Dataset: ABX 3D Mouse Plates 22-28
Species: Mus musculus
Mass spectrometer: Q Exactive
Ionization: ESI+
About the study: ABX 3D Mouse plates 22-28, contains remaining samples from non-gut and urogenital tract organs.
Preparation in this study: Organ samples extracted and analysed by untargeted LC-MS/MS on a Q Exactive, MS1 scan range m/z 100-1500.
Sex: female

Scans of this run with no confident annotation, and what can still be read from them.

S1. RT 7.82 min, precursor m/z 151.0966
    151.0978=174 C6H15O4+ (precursor)
    146.9745=91
    138.9803=24
    134.0713=112
    133.9742=24
    133.0762=32
    128.0185=21
    124.0867=30
    123.0922=23
    122.0969=27
    115.9642=27
    111.0203=42
    110.0839=24
    110.0715=114
    110.0601=21
    109.1012=69
    109.0763=104
    97.0095=91
    95.0857=150
    93.0452=21
    89.0599=1000 C4H9O2+ loss of C2H6O2
    88.0044=280
    83.0609=25
    81.0700=154
    69.0451=77
    68.9431=21
    68.0500=24
    67.0547=150 C5H7+ loss of CH8O4
Assignment: Likely Triethylene glycol, OCCOCCOCCO (C6H14O4, [M+H]+). Likely class: Organooxygen compounds.
Structure candidates for C6H14O4 [M+H]+, most likely first: Triethylene glycol, OCCOCCOCCO, p=0.81 | none of these, p=0.19

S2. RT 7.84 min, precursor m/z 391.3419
    304.8868=28
    278.7146=28
    195.1224=433 C8H19O5+
    177.1120=50
    151.0966=114 C6H15O4+
    133.0861=415
    107.0706=106 C4H11O3+
    89.0597=1000
    87.0437=25
    57.0705=21
Assignment: [M+H]+ of C22H46O5; probably 2-[2-[2-(2-tetradecoxyethoxy)ethoxy]ethoxy]ethanol, CCCCCCCCCCCCCCOCCOCCOCCOCCO or a near isomer. Likely class: Organooxygen compounds.
Structure candidates for C22H46O5 [M+H]+, most likely first: 2-[2-[2-(2-tetradecoxyethoxy)ethoxy]ethoxy]ethanol, CCCCCCCCCCCCCCOCCOCCOCCOCCO, p=0.72 | none of these, p=0.28

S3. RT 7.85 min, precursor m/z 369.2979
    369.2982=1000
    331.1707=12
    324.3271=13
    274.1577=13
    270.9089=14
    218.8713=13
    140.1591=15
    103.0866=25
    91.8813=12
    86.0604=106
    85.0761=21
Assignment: Tentative composition C20H42NaO4+. Another ion of the same compound would help confirm this.
